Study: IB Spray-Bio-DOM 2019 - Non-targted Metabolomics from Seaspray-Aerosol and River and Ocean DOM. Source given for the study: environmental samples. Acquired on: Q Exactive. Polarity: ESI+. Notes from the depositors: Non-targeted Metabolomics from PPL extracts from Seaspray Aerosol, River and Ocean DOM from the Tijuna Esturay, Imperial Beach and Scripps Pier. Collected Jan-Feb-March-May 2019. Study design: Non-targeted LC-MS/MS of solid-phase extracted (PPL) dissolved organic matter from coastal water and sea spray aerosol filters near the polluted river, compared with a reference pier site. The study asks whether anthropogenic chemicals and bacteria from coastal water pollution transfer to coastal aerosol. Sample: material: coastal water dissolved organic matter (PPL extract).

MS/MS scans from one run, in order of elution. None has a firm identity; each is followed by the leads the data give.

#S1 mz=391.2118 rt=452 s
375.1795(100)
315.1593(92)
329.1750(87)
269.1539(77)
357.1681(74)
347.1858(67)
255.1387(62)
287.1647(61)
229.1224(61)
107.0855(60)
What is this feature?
Likely formula C22H30O6 ([M+H]+, ion C22H31O6+). Confidence 0.78.
Peak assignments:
  107.0855 C8H11+
  229.1224 C15H17O2+
  255.1387 C17H19O2+
  269.1539 C18H21O2+
  287.1647 C18H23O3+
  315.1593 C19H23O4+ (loss of C3H8O2)
  329.1750 C20H25O4+ (loss of C2H6O2)
  347.1858 C20H27O5+ (loss of C2H4O)
  375.1795 C21H27O6+ (loss of CH4)

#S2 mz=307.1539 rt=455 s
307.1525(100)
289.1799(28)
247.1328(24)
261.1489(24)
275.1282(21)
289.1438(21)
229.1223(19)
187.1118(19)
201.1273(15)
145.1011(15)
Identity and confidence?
Composition C17H23O5+; not identified further. Confidence 1.00.
Peak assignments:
  145.1011 C11H13+
  187.1118 C13H15O+
  201.1273 C14H17O+
  229.1223 C15H17O2+ (loss of C2H6O3)
  247.1328 C15H19O3+ (loss of C2H4O2)
  261.1489 C16H21O3+ (loss of CH2O2)
  275.1282 C16H19O4+ (loss of CH4O)
  289.1438 C17H21O4+ (loss of H2O)
  307.1525 C17H23O5+ precursor

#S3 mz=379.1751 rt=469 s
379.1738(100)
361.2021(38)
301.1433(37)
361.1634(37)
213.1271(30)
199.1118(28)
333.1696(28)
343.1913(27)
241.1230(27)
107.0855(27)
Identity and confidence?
Likely formula C20H26O7 ([M+H]+, ion C20H27O7+). Confidence 0.78.
Structure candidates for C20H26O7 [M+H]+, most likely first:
  COC(=O)CC1OC(=O)C=C2C3(C)CCCC(C)(C(C)=O)C3C(O)C3OC213 (0.14)
  COC1C2OC(=O)C(C2C(C)C)C2C3OC3C3(CC(C(C)=O)C(=O)O3)C12C (in silico) (0.05)
  CC1CC2OC(=O)C3(C)C(=O)CCC(C)(C23)C12CC(=O)C1(COC(O)C1)O2 (0.04)
  none of these (0.77)
Peak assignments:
  107.0855 C8H11+
  199.1118 C14H15O+
  213.1271 C15H17O+
  241.1230 C16H17O2+
  301.1433 C18H21O4+ (loss of C2H6O3)
  333.1696 C19H25O5+ (loss of CH2O2)
  379.1738 C20H27O7+ precursor

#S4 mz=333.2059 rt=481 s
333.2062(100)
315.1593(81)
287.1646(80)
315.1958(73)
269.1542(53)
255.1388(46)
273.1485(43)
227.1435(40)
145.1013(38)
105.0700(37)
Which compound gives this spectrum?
Composition C20H29O4+; not identified further. Confidence 1.00.
Peak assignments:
  105.0700 C8H9+
  145.1013 C11H13+
  227.1435 C16H19O+
  255.1388 C17H19O2+ (loss of C3H10O2)
  269.1542 C18H21O2+ (loss of C2H8O2)
  273.1485 C17H21O3+ (loss of C3H8O)
  287.1646 C18H23O3+ (loss of C2H6O)
  315.1958 C20H27O3+ (loss of H2O)
  333.2062 C20H29O4+ precursor

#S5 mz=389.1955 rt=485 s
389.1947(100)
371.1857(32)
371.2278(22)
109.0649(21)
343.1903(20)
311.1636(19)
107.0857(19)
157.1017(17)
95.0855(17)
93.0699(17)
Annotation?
Likely formula C22H28O6 ([M+H]+, ion C22H29O6+). Confidence 0.75.
Peak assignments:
  93.0699 C7H9+
  95.0855 C7H11+
  107.0857 C8H11+
  109.0649 C7H9O+
  157.1017 C12H13+
  311.1636 C20H23O3+ (loss of C2H6O3)
  343.1903 C21H27O4+ (loss of CH2O2)
  371.1857 C22H27O5+ (loss of H2O)
  389.1947 C22H29O6+ precursor

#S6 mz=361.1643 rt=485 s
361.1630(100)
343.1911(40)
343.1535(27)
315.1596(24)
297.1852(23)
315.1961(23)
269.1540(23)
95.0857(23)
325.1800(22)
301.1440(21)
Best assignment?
Likely formula C20H24O6 ([M+H]+, ion C20H25O6+). Confidence 0.74.
Peak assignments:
  95.0857 C7H11+
  269.1540 C18H21O2+ (loss of C2H4O4)
  301.1440 C18H21O4+ (loss of C2H4O2)
  315.1596 C19H23O4+ (loss of CH2O2)
  343.1535 C20H23O5+ (loss of H2O)
  361.1630 C20H25O6+ precursor

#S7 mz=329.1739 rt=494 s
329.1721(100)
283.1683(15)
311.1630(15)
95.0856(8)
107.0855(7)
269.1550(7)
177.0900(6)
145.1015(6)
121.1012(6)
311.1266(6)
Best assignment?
Precursor loses H2O to 311.1630, CH2O2 to 283.1683. Small ions: 145.1015 C11H13+, 121.1012 C9H13+, 107.0855 C8H11+, 95.0856 C7H11+. Candidate ion formulas, none certain: C15H26ClN4O2+ (score 0.18, explains 91%).

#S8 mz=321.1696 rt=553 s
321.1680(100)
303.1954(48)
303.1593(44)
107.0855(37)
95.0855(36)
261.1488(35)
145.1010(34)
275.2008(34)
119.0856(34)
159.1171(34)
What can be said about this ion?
Likely formula C18H24O5 ([M+H]+, ion C18H25O5+). Confidence 0.85.
Peak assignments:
  95.0855 C7H11+
  107.0855 C8H11+
  119.0856 C9H11+
  145.1010 C11H13+
  159.1171 C12H15+
  261.1488 C16H21O3+ (loss of C2H4O2)
  303.1593 C18H23O4+ (loss of H2O)
  321.1680 C18H25O5+ precursor

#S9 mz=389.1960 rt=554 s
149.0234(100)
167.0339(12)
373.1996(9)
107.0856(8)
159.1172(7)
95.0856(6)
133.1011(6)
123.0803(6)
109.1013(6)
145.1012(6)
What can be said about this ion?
Likely formula C22H28O6 ([M+H]+, ion C22H29O6+). Confidence 0.70.
Peak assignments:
  95.0856 C7H11+
  107.0856 C8H11+
  109.1013 C8H13+
  123.0803 C8H11O+
  133.1011 C10H13+
  145.1012 C11H13+
  149.0234 C8H5O3+
  159.1172 C12H15+
  167.0339 C8H7O4+

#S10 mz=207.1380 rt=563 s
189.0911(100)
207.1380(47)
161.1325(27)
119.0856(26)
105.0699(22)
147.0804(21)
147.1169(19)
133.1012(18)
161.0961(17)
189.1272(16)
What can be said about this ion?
Composition C13H19O2+; not identified further. Confidence 1.00.
Peak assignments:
  105.0699 C8H9+
  119.0856 C9H11+ (loss of C4H8O2)
  133.1012 C10H13+ (loss of C3H6O2)
  147.0804 C10H11O+ (loss of C3H8O)
  147.1169 C11H15+ (loss of C2H4O2)
  161.0961 C11H13O+ (loss of C2H6O)
  161.1325 C12H17+ (loss of CH2O2)
  189.1272 C13H17O+ (loss of H2O)
  207.1380 C13H19O2+ precursor

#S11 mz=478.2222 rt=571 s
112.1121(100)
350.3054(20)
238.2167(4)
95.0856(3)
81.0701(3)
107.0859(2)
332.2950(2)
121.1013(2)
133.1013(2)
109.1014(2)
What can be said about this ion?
Small ions: 112.1121 C7H14N+. Candidate ion formulas, none certain: C28H32NO6+ (score 0.71, explains 85%).

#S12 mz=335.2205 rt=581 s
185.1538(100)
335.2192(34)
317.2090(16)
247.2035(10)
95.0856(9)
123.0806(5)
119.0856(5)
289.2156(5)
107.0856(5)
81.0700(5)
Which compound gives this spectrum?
Tentative composition C20H31O4+. A better scan would help confirm this. Confidence 0.82.
Peak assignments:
  81.0700 C6H9+
  95.0856 C7H11+
  107.0856 C8H11+
  119.0856 C9H11+
  123.0806 C8H11O+
  185.1538 C11H21O2+
  289.2156 C19H29O2+ (loss of CH2O2)
  335.2192 C20H31O4+ precursor

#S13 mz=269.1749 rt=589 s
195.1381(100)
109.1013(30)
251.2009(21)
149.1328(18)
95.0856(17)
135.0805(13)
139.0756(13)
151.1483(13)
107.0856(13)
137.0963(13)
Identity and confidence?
Likely formula C15H24O4 ([M+H]+, ion C15H25O4+). Confidence 0.90.
Peak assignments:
  95.0856 C7H11+
  107.0856 C8H11+
  109.1013 C8H13+
  135.0805 C9H11O+
  137.0963 C9H13O+
  139.0756 C8H11O2+
  149.1328 C11H17+
  151.1483 C11H19+
  195.1381 C12H19O2+ (loss of C3H6O2)

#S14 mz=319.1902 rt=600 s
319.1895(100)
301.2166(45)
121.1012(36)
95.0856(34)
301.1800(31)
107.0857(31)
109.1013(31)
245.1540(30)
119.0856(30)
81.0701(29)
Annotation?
Composition C19H27O4+; not identified further. Confidence 1.00.
Peak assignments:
  81.0701 C6H9+
  95.0856 C7H11+
  107.0857 C8H11+
  109.1013 C8H13+
  119.0856 C9H11+
  121.1012 C9H13+
  245.1540 C16H21O2+ (loss of C3H6O2)
  301.1800 C19H25O3+ (loss of H2O)
  319.1895 C19H27O4+ precursor

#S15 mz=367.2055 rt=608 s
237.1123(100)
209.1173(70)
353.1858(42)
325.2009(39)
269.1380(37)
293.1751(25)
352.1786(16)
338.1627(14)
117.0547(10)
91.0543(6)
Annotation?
Small ions: 117.0547 C5H9O3+, 91.0543 C7H7+.

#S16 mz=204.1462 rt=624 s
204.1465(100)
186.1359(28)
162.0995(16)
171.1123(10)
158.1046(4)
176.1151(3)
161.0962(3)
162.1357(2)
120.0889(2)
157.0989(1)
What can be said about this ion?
Composition C14H19O+; not identified further. The selected precursor is its M+1 isotope peak.

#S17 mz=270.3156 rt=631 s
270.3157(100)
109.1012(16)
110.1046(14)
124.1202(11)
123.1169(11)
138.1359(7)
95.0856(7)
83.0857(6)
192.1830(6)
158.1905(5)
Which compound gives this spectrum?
Tentative composition C18H40N+. This spectrum alone may not be enough to confirm it.

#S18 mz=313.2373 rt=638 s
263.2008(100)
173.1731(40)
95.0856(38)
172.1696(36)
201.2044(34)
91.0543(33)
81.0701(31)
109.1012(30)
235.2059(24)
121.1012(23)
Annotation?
Likely formula C18H32O4 ([M+H]+, ion C18H33O4+). Confidence 0.81.
Peak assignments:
  81.0701 C6H9+
  91.0543 C7H7+
  95.0856 C7H11+
  109.1012 C8H13+
  121.1012 C9H13+
  235.2059 C16H27O+ (loss of C2H6O3)
  263.2008 C17H27O2+ (loss of CH6O2)

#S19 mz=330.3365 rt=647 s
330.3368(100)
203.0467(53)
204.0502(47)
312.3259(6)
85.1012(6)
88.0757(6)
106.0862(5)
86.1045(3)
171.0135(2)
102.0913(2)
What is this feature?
Tentative composition C20H44NO2+. Another ion of the same compound would help confirm this.

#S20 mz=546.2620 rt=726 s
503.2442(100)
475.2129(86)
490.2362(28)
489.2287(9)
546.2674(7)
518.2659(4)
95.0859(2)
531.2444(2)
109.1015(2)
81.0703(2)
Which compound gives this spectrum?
Candidate ion formulas, none certain: C29H41NO7P+ (score 0.28, explains 87%).

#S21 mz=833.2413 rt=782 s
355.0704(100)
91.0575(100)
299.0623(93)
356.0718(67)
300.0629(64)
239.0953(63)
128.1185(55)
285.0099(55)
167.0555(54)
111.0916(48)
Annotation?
Likely siloxane background ion. Confidence 0.95.
